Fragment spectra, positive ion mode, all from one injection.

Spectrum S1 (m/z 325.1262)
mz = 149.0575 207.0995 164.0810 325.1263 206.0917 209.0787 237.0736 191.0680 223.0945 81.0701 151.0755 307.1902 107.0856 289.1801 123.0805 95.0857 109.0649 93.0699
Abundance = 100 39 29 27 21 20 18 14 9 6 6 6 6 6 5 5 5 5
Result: Ranked ion formulas (unconfirmed): C14H22NaO7+ (score 0.19, explains 93%). By mass alone: 151.0755 C9H11O2+, 109.0649 C7H9O+, 107.0856 C8H11+, 95.0857 C7H11+, 93.0699 C7H9+, 81.0701 C6H9+. It comes off at 7.0 min.

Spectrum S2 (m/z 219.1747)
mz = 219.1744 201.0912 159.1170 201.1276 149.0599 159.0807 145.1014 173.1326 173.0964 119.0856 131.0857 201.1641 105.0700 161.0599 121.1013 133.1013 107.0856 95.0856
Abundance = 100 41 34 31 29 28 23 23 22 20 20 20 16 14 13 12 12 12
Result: Composition C15H23O+; not identified further. It comes off at 7.6 min.
Annotated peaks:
- m/z 219.1744 precursor
- m/z 201.1641 C15H21+
- m/z 173.1326 C13H17+
- m/z 159.1170 C12H15+
- m/z 145.1014 C11H13+
- m/z 131.0857 C10H11+
- m/z 119.0856 C9H11+
- m/z 107.0856 C8H11+
- m/z 105.0700 C8H9+
- m/z 95.0856 C7H11+

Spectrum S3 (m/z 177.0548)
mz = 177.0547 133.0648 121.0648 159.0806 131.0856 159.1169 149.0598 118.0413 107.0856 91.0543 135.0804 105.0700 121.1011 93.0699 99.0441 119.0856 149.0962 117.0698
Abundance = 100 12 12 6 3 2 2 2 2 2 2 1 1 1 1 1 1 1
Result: Likely formula C10H8O3 ([M+H]+, ion C10H9O3+). It comes off at 6.6 min.
Annotated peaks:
- m/z 177.0547 precursor
- m/z 149.0598 C9H9O2+
- m/z 133.0648 C9H9O+
- m/z 121.0648 C8H9O+
- m/z 118.0413 C8H6O+•
- m/z 105.0700 C8H9+
- m/z 93.0699 C7H9+
- m/z 91.0543 C7H7+
Structure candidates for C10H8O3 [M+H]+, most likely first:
- herniarin, COc1ccc2ccc(=O)oc2c1: 0.06
- 6-methoxycoumarin, COc1ccc2oc(=O)ccc2c1: 0.05
- other: 0.89

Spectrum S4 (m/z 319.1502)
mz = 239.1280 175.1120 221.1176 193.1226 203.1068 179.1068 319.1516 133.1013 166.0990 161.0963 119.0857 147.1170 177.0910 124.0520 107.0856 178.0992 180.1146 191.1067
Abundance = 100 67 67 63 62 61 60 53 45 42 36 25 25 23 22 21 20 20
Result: Best ion formula, uncertain: C16H24NaO5+. It comes off at 7.5 min.
Annotated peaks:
- m/z 319.1516 precursor
- m/z 239.1280 C13H19O4+
- m/z 221.1176 C13H17O3+
- m/z 203.1068 C13H15O2+
- m/z 193.1226 C12H17O2+
- m/z 191.1067 C12H15O2+
- m/z 180.1146 C11H16O2+•
- m/z 179.1068 C11H15O2+
- m/z 178.0992 C11H14O2+•
- m/z 177.0910 C11H13O2+
- m/z 175.1120 C12H15O+
- m/z 166.0990 C10H14O2+•
- m/z 161.0963 C11H13O+
- m/z 147.1170 C11H15+
- m/z 124.0520 C7H8O2+•
- m/z 119.0857 C9H11+
- m/z 107.0856 C8H11+

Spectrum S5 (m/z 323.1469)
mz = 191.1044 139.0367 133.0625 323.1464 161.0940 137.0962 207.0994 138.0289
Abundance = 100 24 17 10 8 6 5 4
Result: Likely formula C15H24O6 ([M+Na]+, ion C15H24NaO6+). It comes off at 7.7 min.
Annotated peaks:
- m/z 323.1464 precursor
- m/z 207.0994 C10H16NaO3+
- m/z 191.1044 C10H16NaO2+
- m/z 161.0940 C9H14NaO+
- m/z 139.0367 C5H8NaO3+
- m/z 137.0962 C9H13O+
- m/z 133.0625 C7H10NaO+

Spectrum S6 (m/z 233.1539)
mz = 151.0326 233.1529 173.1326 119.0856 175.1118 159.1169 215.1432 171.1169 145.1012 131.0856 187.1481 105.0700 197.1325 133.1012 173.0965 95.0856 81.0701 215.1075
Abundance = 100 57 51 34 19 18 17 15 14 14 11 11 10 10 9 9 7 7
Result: Composition C15H21O2+; not identified further. It comes off at 7.2 min.
Annotated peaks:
- m/z 233.1529 precursor
- m/z 215.1432 C15H19O+
- m/z 197.1325 C15H17+
- m/z 187.1481 C14H19+
- m/z 175.1118 C12H15O+
- m/z 173.1326 C13H17+
- m/z 173.0965 C12H13O+
- m/z 171.1169 C13H15+
- m/z 159.1169 C12H15+
- m/z 145.1012 C11H13+
- m/z 131.0856 C10H11+
- m/z 119.0856 C9H11+
- m/z 105.0700 C8H9+
- m/z 95.0856 C7H11+
- m/z 81.0701 C6H9+

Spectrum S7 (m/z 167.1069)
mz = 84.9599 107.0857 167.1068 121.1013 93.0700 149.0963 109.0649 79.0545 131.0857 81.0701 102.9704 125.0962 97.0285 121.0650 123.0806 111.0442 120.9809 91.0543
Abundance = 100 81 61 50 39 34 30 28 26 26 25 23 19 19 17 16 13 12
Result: Composition C10H15O2+; not identified further. It comes off at 7.7 min.
Annotated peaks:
- m/z 167.1068 precursor
- m/z 149.0963 C10H13O+
- m/z 131.0857 C10H11+
- m/z 125.0962 C8H13O+
- m/z 121.0650 C8H9O+
- m/z 111.0442 C6H7O2+
- m/z 109.0649 C7H9O+
- m/z 107.0857 C8H11+
- m/z 97.0285 C5H5O2+
- m/z 93.0700 C7H9+
- m/z 91.0543 C7H7+
- m/z 81.0701 C6H9+
- m/z 79.0545 C6H7+

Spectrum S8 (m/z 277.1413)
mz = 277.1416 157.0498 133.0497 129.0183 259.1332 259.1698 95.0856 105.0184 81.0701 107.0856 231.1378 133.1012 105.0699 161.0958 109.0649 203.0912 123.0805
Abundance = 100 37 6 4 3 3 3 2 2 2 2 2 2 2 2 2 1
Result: Likely formula C14H22O4 ([M+Na]+, ion C14H22NaO4+). It comes off at 7.1 min.
Annotated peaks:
- m/z 277.1416 precursor
- m/z 161.0958 C11H13O+
- m/z 157.0498 C7H9O4+
- m/z 133.0497 C5H9O4+
- m/z 129.0183 C5H5O4+
- m/z 109.0649 C7H9O+
- m/z 107.0856 C8H11+
- m/z 105.0699 C8H9+
- m/z 105.0184 C3H5O4+
- m/z 95.0856 C7H11+
- m/z 81.0701 C6H9+

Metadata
Source given for the study: environmental samples
Instrument: Q Exactive
Preparation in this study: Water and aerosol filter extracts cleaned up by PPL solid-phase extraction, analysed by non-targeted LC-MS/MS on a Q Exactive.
Run details: material: aerosol filter extract
Title: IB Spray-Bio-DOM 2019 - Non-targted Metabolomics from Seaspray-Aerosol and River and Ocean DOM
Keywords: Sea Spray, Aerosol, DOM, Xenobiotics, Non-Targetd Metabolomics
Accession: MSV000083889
